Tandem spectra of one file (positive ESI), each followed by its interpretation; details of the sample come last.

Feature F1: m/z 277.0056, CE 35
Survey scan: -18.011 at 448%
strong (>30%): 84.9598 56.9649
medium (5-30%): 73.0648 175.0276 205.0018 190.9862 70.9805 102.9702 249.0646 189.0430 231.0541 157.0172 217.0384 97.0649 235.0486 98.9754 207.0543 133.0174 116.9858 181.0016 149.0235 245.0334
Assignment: Small ions: 73.0648 C4H9O+. Retention time: 862 s.

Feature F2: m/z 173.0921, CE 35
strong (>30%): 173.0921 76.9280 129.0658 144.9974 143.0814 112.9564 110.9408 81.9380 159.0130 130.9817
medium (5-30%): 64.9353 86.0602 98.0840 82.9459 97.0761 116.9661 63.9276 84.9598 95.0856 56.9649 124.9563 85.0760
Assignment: Best ion formula, uncertain: C7H13N2O3+. The call may need more than this one scan. Much of the strong signal is not assigned to this ion. The spectrum may be mixed. Retention time: 865 s.

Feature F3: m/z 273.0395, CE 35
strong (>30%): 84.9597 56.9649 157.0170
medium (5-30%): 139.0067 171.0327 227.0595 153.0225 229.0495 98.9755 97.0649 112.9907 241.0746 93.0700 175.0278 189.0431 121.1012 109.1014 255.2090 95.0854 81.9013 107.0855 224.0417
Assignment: Probably not a sample metabolite as such: calcium adduct ion, CaC9H12N3O3Na+. (p = 0.56). Retention time: 868 s.

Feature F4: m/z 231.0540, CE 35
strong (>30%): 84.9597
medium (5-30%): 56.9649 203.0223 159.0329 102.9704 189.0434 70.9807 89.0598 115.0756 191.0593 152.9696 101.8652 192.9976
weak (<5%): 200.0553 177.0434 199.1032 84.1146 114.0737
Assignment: Small ions: 115.0756 C6H11O2+, 89.0598 C4H9O2+. The spectrum may be mixed. Retention time: 869 s.

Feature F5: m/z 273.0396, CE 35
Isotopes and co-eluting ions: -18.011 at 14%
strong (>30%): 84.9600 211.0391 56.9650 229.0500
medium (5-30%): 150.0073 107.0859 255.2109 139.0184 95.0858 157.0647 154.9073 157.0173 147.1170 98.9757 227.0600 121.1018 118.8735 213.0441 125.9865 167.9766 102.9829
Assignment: Mass differences fit CO2 to 229.0500. Retention time: 871 s.

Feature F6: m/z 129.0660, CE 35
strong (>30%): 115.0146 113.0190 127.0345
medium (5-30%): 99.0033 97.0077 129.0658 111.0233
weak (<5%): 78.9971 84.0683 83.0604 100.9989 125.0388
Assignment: Best ion formula, uncertain: C5H9N2O2+. This ion alone may not settle the call. Much of the strong signal is not assigned to this ion. The spectrum may be mixed. Retention time: 872 s.

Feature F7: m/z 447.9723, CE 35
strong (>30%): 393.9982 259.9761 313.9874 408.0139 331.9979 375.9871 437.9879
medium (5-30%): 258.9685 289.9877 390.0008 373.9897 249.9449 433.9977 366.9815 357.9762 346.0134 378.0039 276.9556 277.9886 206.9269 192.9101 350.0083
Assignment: Reads as inorganic or metal-containing ion. This scan alone may not settle the call. (p = 0.78) The spectrum may be mixed. Retention time: 874 s.

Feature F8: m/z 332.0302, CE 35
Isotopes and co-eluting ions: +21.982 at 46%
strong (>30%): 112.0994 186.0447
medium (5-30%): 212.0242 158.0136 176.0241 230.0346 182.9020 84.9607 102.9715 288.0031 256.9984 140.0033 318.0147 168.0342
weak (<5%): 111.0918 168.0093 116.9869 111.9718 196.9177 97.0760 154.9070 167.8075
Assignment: Probably not a sample metabolite as such: iron adduct ion, FeC7H19N3O6Cl+. (p = 0.61). Retention time: 875 s.

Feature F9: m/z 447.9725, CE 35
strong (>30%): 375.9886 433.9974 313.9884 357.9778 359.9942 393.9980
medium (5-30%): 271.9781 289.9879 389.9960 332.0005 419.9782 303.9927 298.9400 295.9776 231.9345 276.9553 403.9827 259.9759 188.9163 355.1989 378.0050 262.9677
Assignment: Reads as inorganic or metal-containing ion. (p = 0.80) The spectrum may be mixed. Retention time: 877 s.

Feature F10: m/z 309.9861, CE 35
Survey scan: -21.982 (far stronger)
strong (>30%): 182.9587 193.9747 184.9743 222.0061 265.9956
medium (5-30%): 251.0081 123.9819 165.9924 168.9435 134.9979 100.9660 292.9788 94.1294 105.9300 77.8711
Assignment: Reads as inorganic or metal-containing ion. (p = 0.65). Retention time: 878 s.

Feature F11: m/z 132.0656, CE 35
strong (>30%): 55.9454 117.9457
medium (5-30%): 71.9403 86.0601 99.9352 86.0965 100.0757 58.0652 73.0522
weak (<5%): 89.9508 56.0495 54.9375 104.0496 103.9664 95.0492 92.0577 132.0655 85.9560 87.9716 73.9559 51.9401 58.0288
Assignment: Best ion formula, uncertain: C5H10NO3+. Possibly formed in the source. Much of the strong signal is not assigned to this ion. The spectrum may be mixed. Retention time: 878 s.

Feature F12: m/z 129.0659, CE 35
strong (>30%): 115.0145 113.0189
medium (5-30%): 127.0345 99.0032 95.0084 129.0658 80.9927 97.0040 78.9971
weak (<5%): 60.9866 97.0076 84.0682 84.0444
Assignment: Best ion formula, uncertain: C5H9N2O2+. This ion alone may not settle the call. Much of the strong signal is not assigned to this ion. The spectrum may be mixed. Retention time: 879 s.

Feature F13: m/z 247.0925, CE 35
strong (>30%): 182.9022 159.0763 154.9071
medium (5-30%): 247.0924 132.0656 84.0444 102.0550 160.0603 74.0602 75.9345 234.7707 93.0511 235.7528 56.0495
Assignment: Composition C9H15N2O6+; not identified further. This scan alone may not settle the call. Retention time: 879 s.

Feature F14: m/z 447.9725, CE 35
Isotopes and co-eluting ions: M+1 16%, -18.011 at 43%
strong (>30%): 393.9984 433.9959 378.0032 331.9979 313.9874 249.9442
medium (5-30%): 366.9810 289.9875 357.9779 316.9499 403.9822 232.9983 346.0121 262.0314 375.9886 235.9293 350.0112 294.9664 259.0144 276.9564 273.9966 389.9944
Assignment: Reads as inorganic or metal-containing ion. This scan alone may not settle the call. (p = 0.78). Retention time: 880 s.

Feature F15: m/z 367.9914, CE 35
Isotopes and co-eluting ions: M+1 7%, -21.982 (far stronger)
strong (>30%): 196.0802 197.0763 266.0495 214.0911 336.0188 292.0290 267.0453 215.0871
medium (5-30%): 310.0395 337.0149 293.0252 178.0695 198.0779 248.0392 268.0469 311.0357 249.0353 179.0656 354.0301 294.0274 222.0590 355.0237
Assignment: Probably not a sample metabolite as such: iron adduct ion, FeC9H14NO11+. This scan alone may not settle the call. (p = 0.82). Retention time: 880 s.

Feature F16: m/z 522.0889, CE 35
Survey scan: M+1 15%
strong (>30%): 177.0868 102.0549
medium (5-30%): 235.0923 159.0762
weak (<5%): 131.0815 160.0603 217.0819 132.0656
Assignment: Formula candidates: C14H26N3O14P2+ (score 0.67, explains 100%). Top candidate: [M+H]+ of C14H25N3O14P2. If C14H26N3O14P2+: fragment formulas: 235.0923 C8H15N2O6+, 177.0868 C6H13N2O4+, 159.0762 C6H11N2O3+, 131.0815 C5H11N2O2+, 102.0549 C4H8NO2+. Retention time: 881 s.

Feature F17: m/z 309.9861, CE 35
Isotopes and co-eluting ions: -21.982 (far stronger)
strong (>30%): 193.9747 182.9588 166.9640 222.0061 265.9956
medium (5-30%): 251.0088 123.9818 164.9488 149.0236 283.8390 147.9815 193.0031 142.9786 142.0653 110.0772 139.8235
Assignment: Mass differences fit CO2 to 265.9956. Formula candidates: C6H11NNaO8P2+ (score 0.23, explains 70%). Retention time: 881 s.

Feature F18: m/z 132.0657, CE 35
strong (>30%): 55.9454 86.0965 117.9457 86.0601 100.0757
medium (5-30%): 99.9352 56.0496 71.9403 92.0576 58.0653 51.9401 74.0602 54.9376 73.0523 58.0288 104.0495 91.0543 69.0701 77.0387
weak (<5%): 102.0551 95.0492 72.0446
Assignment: Best ion formula, uncertain: C5H10NO3+. Possibly formed in the source. Much of the strong signal is not assigned to this ion. The spectrum may be mixed. Retention time: 882 s.

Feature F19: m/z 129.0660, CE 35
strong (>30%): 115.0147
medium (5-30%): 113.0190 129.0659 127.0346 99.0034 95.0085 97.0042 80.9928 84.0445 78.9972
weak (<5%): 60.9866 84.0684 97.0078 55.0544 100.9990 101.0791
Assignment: Best ion formula, uncertain: C5H9N2O2+. Much of the strong signal is not assigned to this ion. The spectrum may be mixed. Retention time: 882 s.

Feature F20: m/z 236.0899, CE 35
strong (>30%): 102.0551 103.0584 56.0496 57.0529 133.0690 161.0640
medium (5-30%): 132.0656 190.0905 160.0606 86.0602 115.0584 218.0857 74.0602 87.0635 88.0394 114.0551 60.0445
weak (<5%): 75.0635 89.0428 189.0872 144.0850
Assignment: Small ions: 160.0606 C6H10NO4+, 132.0656 C5H10NO3+, 114.0551 C5H8NO2+, 102.0551 C4H8NO2+, 88.0394 C3H6NO2+, 86.0602 C4H8NO+, 74.0602 C3H8NO+, 60.0445 C2H6NO+, 56.0496 C3H6N+. The spectrum may be mixed. Retention time: 883 s.

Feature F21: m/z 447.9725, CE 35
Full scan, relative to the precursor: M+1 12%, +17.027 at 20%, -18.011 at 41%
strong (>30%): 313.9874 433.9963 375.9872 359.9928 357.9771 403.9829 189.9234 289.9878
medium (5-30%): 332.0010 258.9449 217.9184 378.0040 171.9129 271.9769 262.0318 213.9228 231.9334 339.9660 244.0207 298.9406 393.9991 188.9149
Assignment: Reads as inorganic or metal-containing ion. (p = 0.80). Retention time: 883 s.

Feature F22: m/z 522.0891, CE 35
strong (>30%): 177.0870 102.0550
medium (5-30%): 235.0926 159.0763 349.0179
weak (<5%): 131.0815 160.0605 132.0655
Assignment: Small ions: 159.0763 C6H11N2O3+, 102.0550 C4H8NO2+. Retention time: 884 s.

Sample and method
MS platform: Thermo Orbitrap ID-X tribrid
Run type: pooled QC
Run details: material: Blood (plasma); chromatography: Reversed phase; Thermo Accucore C18 (100 2.1mm, 2.6um)
Data set: Metabolomics of COVID patients
